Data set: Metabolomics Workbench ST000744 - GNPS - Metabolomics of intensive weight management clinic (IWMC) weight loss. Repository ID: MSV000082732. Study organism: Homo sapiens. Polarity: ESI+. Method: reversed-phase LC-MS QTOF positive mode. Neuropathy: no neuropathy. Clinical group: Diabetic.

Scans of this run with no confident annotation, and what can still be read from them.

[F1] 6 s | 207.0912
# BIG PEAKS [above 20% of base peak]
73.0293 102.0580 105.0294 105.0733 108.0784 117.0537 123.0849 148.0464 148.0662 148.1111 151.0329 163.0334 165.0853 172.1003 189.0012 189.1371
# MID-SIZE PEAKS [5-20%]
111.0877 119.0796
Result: Low-mass fragments fit 73.0293 C3H5O2+.

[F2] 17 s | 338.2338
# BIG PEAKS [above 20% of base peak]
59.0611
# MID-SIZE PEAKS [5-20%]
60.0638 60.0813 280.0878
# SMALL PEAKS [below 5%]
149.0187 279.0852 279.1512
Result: Low-mass fragments fit 60.0813 C3H10N+, 59.0611 C2H7N2+.

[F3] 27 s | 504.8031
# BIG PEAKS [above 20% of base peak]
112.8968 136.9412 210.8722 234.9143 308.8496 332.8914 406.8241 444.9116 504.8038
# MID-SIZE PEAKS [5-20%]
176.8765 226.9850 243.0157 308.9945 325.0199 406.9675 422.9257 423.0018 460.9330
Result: Likely inorganic or metal-containing ion.

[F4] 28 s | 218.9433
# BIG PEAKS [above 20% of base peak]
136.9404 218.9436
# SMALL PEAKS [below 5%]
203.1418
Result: Likely inorganic or metal-containing ion.

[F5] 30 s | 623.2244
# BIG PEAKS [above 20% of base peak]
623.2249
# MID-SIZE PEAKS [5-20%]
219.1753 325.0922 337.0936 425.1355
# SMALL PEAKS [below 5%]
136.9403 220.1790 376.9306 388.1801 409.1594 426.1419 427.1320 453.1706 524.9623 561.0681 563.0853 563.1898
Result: Ranked ion formulas (unconfirmed): C35H36NaO9+ (score 0.12, explains 79%).

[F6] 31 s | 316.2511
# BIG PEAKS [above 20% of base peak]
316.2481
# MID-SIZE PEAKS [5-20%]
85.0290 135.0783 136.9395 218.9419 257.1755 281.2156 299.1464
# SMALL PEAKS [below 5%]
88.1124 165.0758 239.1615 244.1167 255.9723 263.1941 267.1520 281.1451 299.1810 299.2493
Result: Precursor loses H2O + NH3 to 281.2156. Low-mass fragments fit 88.1124 C5H14N+, 85.0290 C4H5O2+.

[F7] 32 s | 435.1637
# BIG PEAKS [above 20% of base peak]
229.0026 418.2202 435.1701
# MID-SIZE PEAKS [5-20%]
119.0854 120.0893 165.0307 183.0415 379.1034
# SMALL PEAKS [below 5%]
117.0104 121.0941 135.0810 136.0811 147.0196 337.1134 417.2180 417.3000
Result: Low-mass fragments fit 135.0810 C9H11O+, 119.0854 C9H11+.

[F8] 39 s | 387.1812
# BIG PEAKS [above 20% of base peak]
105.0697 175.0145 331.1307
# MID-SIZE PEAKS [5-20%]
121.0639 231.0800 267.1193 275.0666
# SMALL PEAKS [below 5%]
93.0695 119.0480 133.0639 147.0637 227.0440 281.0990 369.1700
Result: Low-mass fragments fit 105.0697 C8H9+. Ranked ion formulas (unconfirmed): C20H24FN4O3+ (score 0.17, explains 95%).

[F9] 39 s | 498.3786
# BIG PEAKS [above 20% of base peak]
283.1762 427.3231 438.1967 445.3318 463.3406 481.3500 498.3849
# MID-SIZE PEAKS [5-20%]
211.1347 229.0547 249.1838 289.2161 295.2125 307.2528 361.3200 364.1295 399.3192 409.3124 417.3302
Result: Precursor loses H2O + NH3 to 463.3406. Ranked ion formulas (unconfirmed): C28H52NO6+ (score 0.79, explains 65%). The first would be C28H48O6 as [M+NH4]+. Under C28H52NO6+: main product ions: 481.3500 C28H49O6+, 463.3406 C28H47O5+, 445.3318 C28H45O4+, 427.3231 C28H43O3+, 409.3124 C28H41O2+, 295.2125 C14H31O6+, 249.1838 C16H25O2+.

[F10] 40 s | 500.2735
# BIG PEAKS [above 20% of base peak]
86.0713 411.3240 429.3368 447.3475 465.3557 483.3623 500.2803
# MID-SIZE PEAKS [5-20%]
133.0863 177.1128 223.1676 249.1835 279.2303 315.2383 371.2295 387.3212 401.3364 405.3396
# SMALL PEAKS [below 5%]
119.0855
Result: Precursor loses C5H7NO3 to 371.2295. Low-mass fragments fit 133.0863 C6H13O3+, 119.0855 C9H11+.

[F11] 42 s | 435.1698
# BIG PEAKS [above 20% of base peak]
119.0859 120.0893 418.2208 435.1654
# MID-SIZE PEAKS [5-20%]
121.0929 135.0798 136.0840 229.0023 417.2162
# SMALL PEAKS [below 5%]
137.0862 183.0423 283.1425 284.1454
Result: Ion formula probably C19H33O7P2+. Some main peaks are unassigned, so the spectrum may be mixed.

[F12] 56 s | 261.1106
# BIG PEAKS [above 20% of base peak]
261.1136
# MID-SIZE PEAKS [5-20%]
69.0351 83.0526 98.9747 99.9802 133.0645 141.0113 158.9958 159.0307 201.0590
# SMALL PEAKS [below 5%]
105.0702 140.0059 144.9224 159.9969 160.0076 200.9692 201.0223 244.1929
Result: Low-mass fragments fit 105.0702 C8H9+.

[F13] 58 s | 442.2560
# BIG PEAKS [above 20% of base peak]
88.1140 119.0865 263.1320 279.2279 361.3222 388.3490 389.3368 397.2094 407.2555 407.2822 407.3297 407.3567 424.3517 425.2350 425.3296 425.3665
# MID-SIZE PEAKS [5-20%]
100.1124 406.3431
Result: Low-mass fragments fit 119.0865 C9H11+, 100.1124 C6H14N+.

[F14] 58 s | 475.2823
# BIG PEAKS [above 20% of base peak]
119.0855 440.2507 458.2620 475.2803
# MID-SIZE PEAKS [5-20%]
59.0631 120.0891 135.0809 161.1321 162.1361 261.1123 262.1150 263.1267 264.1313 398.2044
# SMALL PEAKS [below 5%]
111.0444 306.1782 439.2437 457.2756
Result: Low-mass fragments fit 161.1321 C12H17+, 135.0809 C9H11O+, 119.0855 C9H11+, 111.0444 C6H7O2+.

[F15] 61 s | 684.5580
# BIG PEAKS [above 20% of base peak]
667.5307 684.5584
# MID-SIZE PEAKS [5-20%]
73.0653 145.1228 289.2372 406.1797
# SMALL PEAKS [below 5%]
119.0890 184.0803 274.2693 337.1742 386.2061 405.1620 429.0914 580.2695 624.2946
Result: Precursor loses NH3 to 667.5307. Low-mass fragments fit 145.1228 C8H17O2+, 73.0653 C4H9O+.

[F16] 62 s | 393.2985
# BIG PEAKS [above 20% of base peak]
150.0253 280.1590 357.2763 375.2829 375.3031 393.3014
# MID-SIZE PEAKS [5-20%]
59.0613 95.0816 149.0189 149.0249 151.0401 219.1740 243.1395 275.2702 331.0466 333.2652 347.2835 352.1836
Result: Ion formula probably C24H41O4+.

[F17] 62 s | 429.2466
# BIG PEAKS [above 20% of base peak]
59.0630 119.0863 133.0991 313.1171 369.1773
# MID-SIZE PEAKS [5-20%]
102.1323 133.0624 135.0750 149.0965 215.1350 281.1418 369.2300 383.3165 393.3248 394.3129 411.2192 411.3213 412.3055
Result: Ion formula probably C22H37O8+.

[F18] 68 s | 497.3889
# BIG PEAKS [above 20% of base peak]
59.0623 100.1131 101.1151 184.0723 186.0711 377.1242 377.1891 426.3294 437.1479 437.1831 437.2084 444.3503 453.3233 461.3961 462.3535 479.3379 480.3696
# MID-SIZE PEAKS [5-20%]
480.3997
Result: Precursor loses H2O + NH3 to 462.3535. Low-mass fragments fit 100.1131 C6H14N+.

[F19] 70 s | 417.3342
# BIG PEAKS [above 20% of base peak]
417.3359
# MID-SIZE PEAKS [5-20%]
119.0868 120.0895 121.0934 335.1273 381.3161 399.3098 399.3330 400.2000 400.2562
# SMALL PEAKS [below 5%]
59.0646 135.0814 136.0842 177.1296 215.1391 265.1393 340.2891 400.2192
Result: C27H45O3+; most likely C27H44O3 as [M+H]+. No structure assigned.

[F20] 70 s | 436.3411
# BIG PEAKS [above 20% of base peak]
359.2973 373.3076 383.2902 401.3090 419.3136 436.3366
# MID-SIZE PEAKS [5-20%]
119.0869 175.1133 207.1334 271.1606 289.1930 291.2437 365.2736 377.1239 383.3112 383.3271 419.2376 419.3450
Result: The ion is C26H46NO4+. A better scan would help confirm this.

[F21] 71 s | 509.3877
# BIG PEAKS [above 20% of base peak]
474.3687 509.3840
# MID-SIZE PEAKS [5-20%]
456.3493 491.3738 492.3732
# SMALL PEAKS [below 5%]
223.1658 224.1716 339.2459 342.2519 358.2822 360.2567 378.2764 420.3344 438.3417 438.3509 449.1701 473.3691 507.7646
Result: Precursor loses 2 H2O to 473.3691.

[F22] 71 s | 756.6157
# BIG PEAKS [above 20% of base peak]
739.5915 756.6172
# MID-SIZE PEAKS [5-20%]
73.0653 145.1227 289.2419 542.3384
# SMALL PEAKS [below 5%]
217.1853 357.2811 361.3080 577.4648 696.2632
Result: Precursor loses NH3 to 739.5915. Low-mass fragments fit 145.1227 C8H17O2+, 73.0653 C4H9O+.

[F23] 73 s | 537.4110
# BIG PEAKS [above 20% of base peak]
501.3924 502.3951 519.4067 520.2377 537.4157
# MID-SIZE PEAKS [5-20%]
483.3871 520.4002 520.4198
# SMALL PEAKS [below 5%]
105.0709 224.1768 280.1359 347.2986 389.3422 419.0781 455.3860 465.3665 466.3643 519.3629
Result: Ion formula probably C32H57O6+. A better scan would help confirm this.

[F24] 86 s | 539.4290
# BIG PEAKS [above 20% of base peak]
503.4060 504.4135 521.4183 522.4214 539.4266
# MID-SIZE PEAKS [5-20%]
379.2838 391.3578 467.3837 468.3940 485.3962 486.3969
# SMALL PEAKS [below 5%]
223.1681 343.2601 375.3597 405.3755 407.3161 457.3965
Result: C32H59O6+; most likely C32H58O6 as [M+H]+. No structure assigned.
Candidates for C32H58O6 [M+H]+, with the chance of each: 13,20-dioxodotriacontanedioic acid, O=C(O)CCCCCCCCCCCC(=O)CCCCCCC(=O)CCCCCCCCCCCC(=O)O, p=11%; not listed, p=89%
Annotated peaks: 223.1681: C14H23O2+; 379.2838: C23H39O4+; 391.3578: C26H47O2+; 485.3962: C32H53O3+ (3 H2O lost); 503.4060: C32H55O4+ (2 H2O lost); 504.4135: C32H56O4+•; 521.4183: C32H57O5+ (H2O lost); 539.4266: C32H59O6+ precursor

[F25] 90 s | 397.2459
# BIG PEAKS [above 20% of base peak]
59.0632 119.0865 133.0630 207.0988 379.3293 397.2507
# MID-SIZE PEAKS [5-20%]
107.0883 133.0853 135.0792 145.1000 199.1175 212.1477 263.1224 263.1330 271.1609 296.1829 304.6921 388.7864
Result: Low-mass fragments fit 119.0865 C9H11+.
